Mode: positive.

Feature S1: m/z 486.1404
- 123.0440 ... 32 <C7H7O2+>
- 137.0596 ... 4 <C8H9O2+>
- 139.0389 ... 6 <C7H7O3+>
- 153.0181 ... 12 <C7H5O4+>
- 155.0701 ... 5 <C8H11O3+>
- 181.0494 ... 5 <C9H9O4+>
- 243.0650 ... 70 <C14H11O4+>
- 270.0755 ... 99 <C15H12NO4+>
- 283.0606 ... 15 <C16H11O5+>
- 288.0860 ... 25 <C15H14NO5+>
- 334.0911 ... 100 <C16H16NO7+>
- 335.0962 ... 5
- 405.0934 ... 11
Call: C24H24NO10+; most likely C24H23NO10 as [M+H]+. No structure assigned. Eluted at 7.3 min.

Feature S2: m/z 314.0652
- 91.0541 ... 18 <C7H7+>
- 149.0231 ... 8 <C8H5O3+>
- 268.0598 ... 33 <C15H10NO4+>
- 286.0703 ... 100 <C15H12NO5+>
- 287.0736 ... 10
- 314.0651 ... 48 <C16H12NO6+ precursor>
Call: C16H12NO6+; most likely C16H11NO6 as [M+H]+. No structure assigned. Eluted at 7.0 min.

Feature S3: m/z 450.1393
- 161.0596 ... 8 <C10H9O2+>
- 176.0704 ... 45 <C10H10NO2+>
- 188.0704 ... 100 <C11H10NO2+>
- 189.0742 ... 4
- 190.0859 ... 6 <C11H12NO2+>
- 194.0808 ... 5 <C10H12NO3+>
- 206.0811 ... 10 <C11H12NO3+>
- 208.0598 ... 6 <C10H10NO4+>
- 222.0757 ... 52 <C11H12NO4+>
- 234.0757 ... 59 <C12H12NO4+>
- 235.0803 ... 7
- 252.0860 ... 8 <C12H14NO5+>
Call: Best ion formula, uncertain: C21H24NO10+. Eluted at 6.5 min.

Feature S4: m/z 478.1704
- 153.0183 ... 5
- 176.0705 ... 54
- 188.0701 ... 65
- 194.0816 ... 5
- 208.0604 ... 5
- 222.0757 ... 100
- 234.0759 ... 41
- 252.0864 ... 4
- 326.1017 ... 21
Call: Candidate ion formulas, none certain: C23H28NO10+ (88% of fragment height). The first would be C23H24O10 as [M+NH4]+. Assuming C23H28NO10+: main product ions: 326.1017 C18H16NO5+, 252.0864 C12H14NO5+, 234.0759 C12H12NO4+, 222.0757 C11H12NO4+, 208.0604 C10H10NO4+, 194.0816 C10H12NO3+, 188.0701 C11H10NO2+, 176.0705 C10H10NO2+, 153.0183 C7H5O4+. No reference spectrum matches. Eluted at 7.1 min.

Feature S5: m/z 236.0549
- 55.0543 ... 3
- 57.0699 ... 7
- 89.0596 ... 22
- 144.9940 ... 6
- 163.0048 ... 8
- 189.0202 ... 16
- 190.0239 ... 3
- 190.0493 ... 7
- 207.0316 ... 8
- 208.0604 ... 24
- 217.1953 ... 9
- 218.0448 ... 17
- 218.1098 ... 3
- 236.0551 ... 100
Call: C11H10NO5+; most likely C11H9NO5 as [M+H]+. No structure assigned. Eluted at 7.2 min.

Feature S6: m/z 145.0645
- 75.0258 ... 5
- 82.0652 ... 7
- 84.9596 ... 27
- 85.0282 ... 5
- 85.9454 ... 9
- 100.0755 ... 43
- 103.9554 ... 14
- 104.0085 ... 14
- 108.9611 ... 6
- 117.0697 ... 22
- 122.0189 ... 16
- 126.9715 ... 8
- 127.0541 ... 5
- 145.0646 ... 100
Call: The ion is C10H9O+. This ion alone may not settle the call. Eluted at 6.7 min.

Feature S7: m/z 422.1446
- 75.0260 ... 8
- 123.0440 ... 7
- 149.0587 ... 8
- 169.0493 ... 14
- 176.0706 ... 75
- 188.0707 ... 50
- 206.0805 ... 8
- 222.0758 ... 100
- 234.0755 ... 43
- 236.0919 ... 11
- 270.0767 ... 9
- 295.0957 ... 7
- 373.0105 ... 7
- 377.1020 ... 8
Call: Candidate ion formulas, none certain: C20H24NO9+ (85% of fragment height). The first would be C20H20O9 as [M+NH4]+. Assuming C20H24NO9+: peaks explained: 295.0957 C18H15O4+, 270.0767 C15H12NO4+, 236.0919 C12H14NO4+, 234.0755 C12H12NO4+, 222.0758 C11H12NO4+, 206.0805 C11H12NO3+, 188.0707 C11H10NO2+, 176.0706 C10H10NO2+, 169.0493 C8H9O4+, 149.0587 C9H9O2+, 123.0440 C7H7O2+. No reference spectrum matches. Eluted at 7.3 min.

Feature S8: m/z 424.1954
- 123.0435 ... 5 <C7H7O2+>
- 149.0596 ... 4 <C9H9O2+>
- 167.0701 ... 40 <C9H11O3+>
- 177.0545 ... 10 <C10H9O3+>
- 179.0706 ... 4 <C10H11O3+>
- 181.0858 ... 5 <C10H13O3+>
- 197.0806 ... 100 <C10H13O4+>
- 209.0799 ... 10 <C11H13O4+>
- 272.0921 ... 12
Call: C21H30NO8+; most likely C21H26O8 as [M+NH4]+. No structure assigned. Eluted at 6.9 min.

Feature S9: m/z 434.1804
- 161.0593 ... 7 <C10H9O2+>
- 176.0703 ... 40 <C10H10NO2+>
- 188.0702 ... 100 <C11H10NO2+>
- 189.0737 ... 7
- 190.0859 ... 6 <C11H12NO2+>
- 206.0807 ... 11 <C11H12NO3+>
- 208.0600 ... 7 <C10H10NO4+>
- 222.0756 ... 64 <C11H12NO4+>
- 223.0793 ... 5
- 234.0756 ... 73 <C12H12NO4+>
- 235.0801 ... 11
- 252.0861 ... 13 <C12H14NO5+>
Call: Best ion formula, uncertain: C22H28NO8+. Eluted at 6.8 min.

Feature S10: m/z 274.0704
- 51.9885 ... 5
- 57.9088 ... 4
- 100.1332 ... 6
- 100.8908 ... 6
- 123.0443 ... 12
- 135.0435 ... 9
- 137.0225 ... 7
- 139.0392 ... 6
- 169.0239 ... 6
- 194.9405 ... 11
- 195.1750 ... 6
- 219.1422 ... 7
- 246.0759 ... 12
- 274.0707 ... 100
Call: Best ion formula, uncertain: C14H12NO5+. Eluted at 6.5 min.

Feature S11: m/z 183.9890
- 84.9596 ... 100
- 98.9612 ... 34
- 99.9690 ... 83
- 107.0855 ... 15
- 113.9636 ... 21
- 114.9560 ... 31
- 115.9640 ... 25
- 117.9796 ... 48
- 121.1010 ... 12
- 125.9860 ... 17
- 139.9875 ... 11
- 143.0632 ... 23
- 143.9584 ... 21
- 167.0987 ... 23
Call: Formula: undetermined. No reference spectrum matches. Eluted at 7.4 min.

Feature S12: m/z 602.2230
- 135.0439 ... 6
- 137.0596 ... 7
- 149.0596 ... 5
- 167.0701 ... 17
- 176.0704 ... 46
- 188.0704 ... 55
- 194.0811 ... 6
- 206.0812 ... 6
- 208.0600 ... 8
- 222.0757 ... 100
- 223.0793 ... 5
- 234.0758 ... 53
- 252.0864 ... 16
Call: Candidate ion formulas, none certain: C30H36NO12+ (92% of fragment height). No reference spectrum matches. Eluted at 7.1 min.

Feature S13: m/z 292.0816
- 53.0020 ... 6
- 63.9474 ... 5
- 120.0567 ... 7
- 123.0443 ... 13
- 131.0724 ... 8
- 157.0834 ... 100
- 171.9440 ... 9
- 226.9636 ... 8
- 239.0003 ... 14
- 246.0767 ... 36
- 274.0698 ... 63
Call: Best ion formula, uncertain: C14H14NO6+. Much of the strong signal is not assigned to this ion. Eluted at 6.9 min.

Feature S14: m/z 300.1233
- 91.0538 ... 6 <C7H7+>
- 107.0489 ... 19 <C7H7O+>
- 162.0547 ... 9 <C9H8NO2+>
- 163.0625 ... 6
- 178.0504 ... 9 <C9H8NO3+>
- 179.0533 ... 31
- 190.0493 ... 6 <C10H8NO3+>
- 208.0609 ... 23 <C10H10NO4+>
- 219.0805 ... 8 <C16H11O+>
- 237.0905 ... 100 <C16H13O2+>
- 254.1167 ... 63 <C16H16NO2+>
- 255.1210 ... 8
- 282.0757 ... 8
- 300.1228 ... 51 <C17H18NO4+ precursor>
Call: Tentatively O=C(O)C1Cc2cc(O)c(O)cc2C(Cc2ccccc2)N1 or a related isomer (C17H17NO4, [M+H]+). Eluted at 7.0 min.
Ranked candidates for C17H17NO4 [M+H]+: 35% O=C(O)C1Cc2cc(O)c(O)cc2C(Cc2ccccc2)N1; 4% O=C(O)C1Cc2c(ccc(O)c2OCc2ccccc2)CN1; 61% none of these

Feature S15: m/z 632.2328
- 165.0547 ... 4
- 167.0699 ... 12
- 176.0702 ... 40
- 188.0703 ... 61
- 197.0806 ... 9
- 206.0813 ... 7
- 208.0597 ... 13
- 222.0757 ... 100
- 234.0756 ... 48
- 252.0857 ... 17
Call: Candidate ion formulas, none certain: C31H38NO13+ (98% of fragment height). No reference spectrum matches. Eluted at 7.2 min.

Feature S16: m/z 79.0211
- 56.9649 ... 5
- 61.0108 ... 21 <C2H5S+>
- 62.0186 ... 4
- 63.9979 ... 54
- 79.0211 ... 100 <C2H7OS+ precursor>
Call: Likely Dimethyl sulfoxide, C[S+](C)[O-] or a close isomer (C2H6OS, [M+H]+). Eluted at 6.5 min.
Ranked candidates for C2H6OS [M+H]+: 45% Dimethyl sulfoxide, C[S+](C)[O-]; 55% none of these

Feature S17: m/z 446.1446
- 73.0466 ... 31
- 127.0388 ... 8 <C6H7O3+>
- 149.0450 ... 21 <C5H9O5+>
- 175.9324 ... 6
- 176.0703 ... 50 <C10H10NO2+>
- 188.0702 ... 100 <C11H10NO2+>
- 190.0871 ... 8
- 206.0809 ... 10 <C11H12NO3+>
- 222.0755 ... 50 <C11H12NO4+>
- 233.8946 ... 6
- 234.0762 ... 44 <C12H12NO4+>
- 305.1056 ... 6
- 341.0178 ... 7
- 413.3576 ... 7
Call: Best ion formula, uncertain: C22H24NO9+. Eluted at 7.4 min.

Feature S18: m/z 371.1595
- 73.0467 ... 100
- 91.0572 ... 18
- 101.0594 ... 24 <C5H9O2+>
- 105.0334 ... 85 <C7H5O+>
- 111.0440 ... 41 <C6H7O2+>
- 174.0921 ... 9 <C11H12NO+>
- 187.0754 ... 47 <C12H11O2+>
- 220.0604 ... 24 <C11H10NO4+>
- 250.1070 ... 22 <C13H16NO4+>
- 268.9782 ... 33
- 285.0091 ... 63
- 308.1280 ... 20 <C19H18NO3+>
- 325.1546 ... 20 <C19H21N2O3+>
- 371.1580 ... 20 <C20H23N2O5+ precursor>
Call: Best ion formula, uncertain: C20H23N2O5+. Eluted at 7.0 min.

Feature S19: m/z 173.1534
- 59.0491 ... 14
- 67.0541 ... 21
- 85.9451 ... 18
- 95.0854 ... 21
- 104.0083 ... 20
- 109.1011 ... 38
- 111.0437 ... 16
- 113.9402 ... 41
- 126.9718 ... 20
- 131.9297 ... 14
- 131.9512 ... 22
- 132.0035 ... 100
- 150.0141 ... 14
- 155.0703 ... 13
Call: C10H21O2+; most likely C10H20O2 as [M+H]+. No structure assigned. Much of the strong signal is not assigned to this ion. Eluted at 6.9 min.

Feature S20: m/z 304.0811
- 69.0698 ... 17 <C5H9+>
- 111.1167 ... 15
- 137.0594 ... 4 <C8H9O2+>
- 176.0696 ... 1 <C10H10NO2+>
- 233.1527 ... 1
- 243.0521 ... 5 <C13H9NO4+•>
- 258.0753 ... 29 <C14H12NO4+>
- 259.0812 ... 2
- 269.1725 ... 2
- 286.2203 ... 7
- 304.0807 ... 100 <C15H14NO6+ precursor>
Call: Best ion formula, uncertain: C15H14NO6+. Eluted at 6.8 min.

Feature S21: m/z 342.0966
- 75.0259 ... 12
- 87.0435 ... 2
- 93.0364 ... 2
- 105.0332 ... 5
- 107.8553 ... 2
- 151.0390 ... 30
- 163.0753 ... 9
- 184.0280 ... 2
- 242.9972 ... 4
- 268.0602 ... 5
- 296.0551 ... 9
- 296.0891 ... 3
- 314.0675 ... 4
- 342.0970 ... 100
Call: Neutral losses: C2H6O to 296.0551. Low-mass fragments fit 87.0435 C4H7O2+. Candidate ion formulas, none certain: C10H20N3O8S+ (82% of fragment height). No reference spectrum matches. Eluted at 6.9 min.

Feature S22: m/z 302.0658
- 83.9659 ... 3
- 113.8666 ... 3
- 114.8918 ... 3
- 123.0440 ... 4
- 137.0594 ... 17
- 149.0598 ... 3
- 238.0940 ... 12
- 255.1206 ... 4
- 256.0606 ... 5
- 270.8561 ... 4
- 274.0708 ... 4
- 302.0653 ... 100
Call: Best ion formula, uncertain: C15H12NO6+. Eluted at 7.0 min.

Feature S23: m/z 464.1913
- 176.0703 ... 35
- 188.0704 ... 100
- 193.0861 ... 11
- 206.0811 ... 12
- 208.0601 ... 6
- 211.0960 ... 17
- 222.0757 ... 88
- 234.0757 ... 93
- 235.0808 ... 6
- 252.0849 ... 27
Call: Candidate ion formulas, none certain: C23H30NO9+ (83% of fragment height). The first would be C23H26O9 as [M+NH4]+. Assuming C23H30NO9+: fragments: 252.0849 C12H14NO5+, 234.0757 C12H12NO4+, 222.0757 C11H12NO4+, 211.0960 C11H15O4+, 208.0601 C10H10NO4+, 206.0811 C11H12NO3+, 193.0861 C11H13O3+, 188.0704 C11H10NO2+, 176.0703 C10H10NO2+. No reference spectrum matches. Eluted at 7.3 min.

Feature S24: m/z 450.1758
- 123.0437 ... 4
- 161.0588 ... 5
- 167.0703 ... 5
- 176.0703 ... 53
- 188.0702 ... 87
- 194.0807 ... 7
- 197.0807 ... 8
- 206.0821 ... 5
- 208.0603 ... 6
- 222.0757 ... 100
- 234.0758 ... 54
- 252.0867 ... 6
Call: Candidate ion formulas, none certain: C22H28NO9+ (81% of fragment height). The first would be C22H24O9 as [M+NH4]+. Assuming C22H28NO9+: peaks explained: 252.0867 C12H14NO5+, 234.0758 C12H12NO4+, 222.0757 C11H12NO4+, 208.0603 C10H10NO4+, 206.0821 C11H12NO3+, 197.0807 C10H13O4+, 194.0807 C10H12NO3+, 188.0702 C11H10NO2+, 176.0703 C10H10NO2+, 167.0703 C9H11O3+, 161.0588 C10H9O2+, 123.0437 C7H7O2+. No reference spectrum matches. Eluted at 7.1 min.

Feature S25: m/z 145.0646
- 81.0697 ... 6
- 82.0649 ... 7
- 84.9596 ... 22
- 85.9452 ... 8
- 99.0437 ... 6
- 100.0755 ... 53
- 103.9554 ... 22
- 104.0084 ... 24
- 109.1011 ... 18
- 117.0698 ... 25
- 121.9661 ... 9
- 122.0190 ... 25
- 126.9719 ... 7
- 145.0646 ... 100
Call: The ion is C10H9O+. This ion alone may not settle the call. Much of the strong signal is not assigned to this ion. Eluted at 7.4 min.

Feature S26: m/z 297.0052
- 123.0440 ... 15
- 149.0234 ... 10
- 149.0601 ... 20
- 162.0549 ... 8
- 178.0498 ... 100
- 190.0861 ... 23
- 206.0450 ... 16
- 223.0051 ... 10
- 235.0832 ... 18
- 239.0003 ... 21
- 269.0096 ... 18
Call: Best ion formula, uncertain: C10H12NaO5P2+. This scan alone may not settle the call. Much of the strong signal is not assigned to this ion. Eluted at 6.9 min.

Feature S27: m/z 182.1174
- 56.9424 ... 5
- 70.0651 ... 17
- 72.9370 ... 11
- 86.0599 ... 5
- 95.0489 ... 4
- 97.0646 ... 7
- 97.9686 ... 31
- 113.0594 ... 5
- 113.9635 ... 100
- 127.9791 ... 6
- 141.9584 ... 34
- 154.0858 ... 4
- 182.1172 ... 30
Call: Best ion formula, uncertain: C10H16NO2+. The call may need more than this one scan. Much of the strong signal is not assigned to this ion. Eluted at 6.9 min.

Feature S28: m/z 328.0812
- 75.0260 ... 6
- 98.9840 ... 7
- 199.0628 ... 4
- 212.0704 ... 5 <C13H10NO2+>
- 226.0858 ... 11 <C14H12NO2+>
- 236.0702 ... 5 <C15H10NO2+>
- 254.0807 ... 69 <C15H12NO3+>
- 255.0838 ... 5
- 282.0755 ... 100 <C16H12NO4+>
- 283.0789 ... 9
- 300.0860 ... 59 <C16H14NO5+>
- 301.0898 ... 5
- 328.0807 ... 90 <C17H14NO6+ precursor>
Call: C17H14NO6+; most likely C17H13NO6 as [M+H]+. No structure assigned. Eluted at 6.9 min.
Ranked candidates for C17H13NO6 [M+H]+: 23% O=C(O)c1cc2cc(O)c(O)cc2c(Cc2ccc(O)c(O)c2)n1; 3% O=C(O)c1cc(Cc2ccc(O)c(O)c2)c2cc(O)c(O)cc2n1; 74% none of these

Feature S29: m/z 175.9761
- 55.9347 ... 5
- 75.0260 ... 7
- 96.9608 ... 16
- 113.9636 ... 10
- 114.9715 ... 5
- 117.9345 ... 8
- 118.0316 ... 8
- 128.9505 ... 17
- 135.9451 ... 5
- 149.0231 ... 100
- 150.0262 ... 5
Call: Likely inorganic or metal-containing ion. Eluted at 6.7 min.

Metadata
The study covers: Bacteria, Fungi
Acquired on: Q Exactive Plus
Method: reverse phase LC-MS/MS, Q Exactive Plus
Extract: 50% methanol soak
Material: wood shavings extract
Project: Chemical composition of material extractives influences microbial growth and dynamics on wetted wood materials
